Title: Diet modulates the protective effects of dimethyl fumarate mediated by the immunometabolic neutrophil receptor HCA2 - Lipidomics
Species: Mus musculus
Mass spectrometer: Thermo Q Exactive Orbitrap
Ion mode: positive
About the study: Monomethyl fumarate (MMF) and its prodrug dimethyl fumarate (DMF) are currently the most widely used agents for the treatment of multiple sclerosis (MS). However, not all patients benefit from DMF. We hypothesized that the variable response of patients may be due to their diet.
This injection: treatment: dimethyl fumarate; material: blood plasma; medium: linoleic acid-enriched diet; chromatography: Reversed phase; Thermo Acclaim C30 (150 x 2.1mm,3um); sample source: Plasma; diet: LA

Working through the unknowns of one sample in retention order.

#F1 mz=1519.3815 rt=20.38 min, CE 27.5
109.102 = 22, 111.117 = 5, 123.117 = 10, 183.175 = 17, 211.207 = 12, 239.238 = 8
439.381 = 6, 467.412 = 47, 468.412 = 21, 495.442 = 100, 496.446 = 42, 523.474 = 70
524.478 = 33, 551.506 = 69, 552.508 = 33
Ion formula probably C94H184NO12+. This ion alone may not settle the call.

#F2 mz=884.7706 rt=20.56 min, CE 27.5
67.055 = 12 C5H7+, 69.070 = 17 C5H9+, 71.086 = 31 C5H11+, 81.070 = 32 C6H9+, 83.086 = 18 C6H11+, 85.101 = 12 C6H13+
91.951 = 100, 93.070 = 13 C7H9+, 95.086 = 57 C7H11+, 121.102 = 25 C9H13+, 123.118 = 16 C9H15+, 151.187 = 10
191.178 = 12, 228.858 = 9, 264.269 = 63 C18H34N+, 285.275 = 13, 299.254 = 12, 537.491 = 29 C34H65O4+
563.504 = 12 C36H67O4+, 824.283 = 12
Ion formula probably C56H102NO6+.

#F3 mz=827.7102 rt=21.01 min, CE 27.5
62.011 = 5, 68.977 = 6, 71.086 = 10 C5H11+, 81.070 = 9 C6H9+, 83.086 = 8 C6H11+, 91.949 = 22
91.955 = 18, 95.086 = 13 C7H11+, 97.102 = 11 C7H13+, 426.480 = 8, 427.838 = 7, 523.475 = 10
545.453 = 15 C33H62NaO4+, 549.488 = 12, 571.469 = 17 C35H64NaO4+, 599.497 = 8, 827.712 = 100 C51H96NaO6+ precursor
Ion formula probably C51H96NaO6+.

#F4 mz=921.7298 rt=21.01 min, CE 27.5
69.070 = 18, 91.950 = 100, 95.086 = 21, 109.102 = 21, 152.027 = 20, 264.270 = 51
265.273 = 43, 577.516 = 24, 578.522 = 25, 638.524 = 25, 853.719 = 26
The ion is C57H102KO6+. This ion alone may not settle the call.

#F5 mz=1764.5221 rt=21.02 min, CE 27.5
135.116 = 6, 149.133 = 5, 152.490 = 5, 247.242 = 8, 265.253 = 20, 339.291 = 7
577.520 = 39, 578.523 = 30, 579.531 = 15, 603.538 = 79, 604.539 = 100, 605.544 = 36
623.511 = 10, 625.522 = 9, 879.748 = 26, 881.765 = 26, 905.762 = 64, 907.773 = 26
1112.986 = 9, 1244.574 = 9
The ion is C112H204NaO12+. This ion alone may not settle the call. Much of the strong signal is not assigned to this ion.

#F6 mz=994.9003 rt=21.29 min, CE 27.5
69.070 = 14 C5H9+, 71.086 = 45 C5H11+, 81.071 = 39 C6H9+, 83.086 = 42 C6H11+, 85.102 = 42 C6H13+, 91.950 = 59
95.086 = 100 C7H11+, 97.102 = 35 C7H13+, 109.102 = 57 C8H13+, 123.118 = 27 C9H15+, 139.131 = 12, 154.073 = 12 C4H12NO5+
183.175 = 55 C12H23O+, 193.196 = 14 C14H25+, 211.207 = 24 C14H27O+, 229.953 = 13, 239.239 = 27 C16H31O+, 439.383 = 26
467.412 = 36 C29H55O4+, 495.440 = 72 C31H59O4+, 523.476 = 53, 551.505 = 18 C35H67O4+, 693.596 = 22, 721.638 = 54 C45H85O6+
749.666 = 31 C47H89O6+, 774.049 = 17, 777.697 = 40 C49H93O6+, 907.128 = 16
Ion formula probably C61H120NO8+.

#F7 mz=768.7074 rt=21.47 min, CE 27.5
57.070 = 48 C4H9+, 91.951 = 100, 95.086 = 63 C7H11+, 211.206 = 35 C14H27O+, 467.407 = 39 C29H55O4+, 495.442 = 84 C31H59O4+
The ion is C47H94NO6+.

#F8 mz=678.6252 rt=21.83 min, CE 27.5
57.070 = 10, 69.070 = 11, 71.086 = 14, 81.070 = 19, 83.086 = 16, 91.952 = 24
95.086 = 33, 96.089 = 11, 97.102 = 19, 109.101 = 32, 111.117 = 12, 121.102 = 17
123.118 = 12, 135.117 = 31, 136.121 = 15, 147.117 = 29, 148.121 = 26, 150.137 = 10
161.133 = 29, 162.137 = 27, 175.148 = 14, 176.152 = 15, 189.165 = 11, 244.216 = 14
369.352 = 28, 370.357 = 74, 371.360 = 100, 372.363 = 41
Low-mass fragments fit 161.133 C12H17+, 147.117 C11H15+, 135.117 C10H15+, 123.118 C9H15+, 121.102 C9H13+, 111.117 C8H15+, 109.101 C8H13+, 97.102 C7H13+, 95.086 C7H11+, 83.086 C6H11+, 81.070 C6H9+, 71.086 C5H11+, 69.070 C5H9+, 57.070 C4H9+. Formula: undetermined. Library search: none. The spectrum may be mixed.

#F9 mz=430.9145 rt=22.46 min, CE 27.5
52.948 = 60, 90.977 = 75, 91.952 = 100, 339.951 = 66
Reads as inorganic or metal-containing ion.

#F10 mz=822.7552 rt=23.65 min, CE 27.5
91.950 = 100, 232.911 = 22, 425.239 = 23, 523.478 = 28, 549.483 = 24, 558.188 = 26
Ion formula probably C51H100NO6+. Much of the strong signal is not assigned to this ion.

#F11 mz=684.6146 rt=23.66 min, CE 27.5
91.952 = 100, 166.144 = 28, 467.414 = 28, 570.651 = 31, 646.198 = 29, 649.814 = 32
Ion formula probably C41H82NO6+. Much of the strong signal is not assigned to this ion.
